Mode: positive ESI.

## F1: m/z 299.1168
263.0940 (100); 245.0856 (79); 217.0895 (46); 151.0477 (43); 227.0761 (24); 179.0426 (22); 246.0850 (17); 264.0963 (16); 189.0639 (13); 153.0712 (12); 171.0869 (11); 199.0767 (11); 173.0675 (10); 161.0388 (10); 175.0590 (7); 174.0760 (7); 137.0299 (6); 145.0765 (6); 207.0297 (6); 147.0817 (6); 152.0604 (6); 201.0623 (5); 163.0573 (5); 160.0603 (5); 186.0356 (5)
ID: Precursor loses 2 H2O to 263.0940, 3 H2O to 245.0856. No formula scored well. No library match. Retention 99 s.

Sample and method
Listed for the study as a whole: Streptomyces cattleya RLe1, Streptomyces mobaraensis RLe3, Streptomyces albospinus RLe7, Streptomyces lividans RLe9
Mass spectrometer: micrOTOF-Q II
Medium: solid medium
Time: 96 hours
Data set: Lychnophora ericoides Endophytes Coculture 02
MassIVE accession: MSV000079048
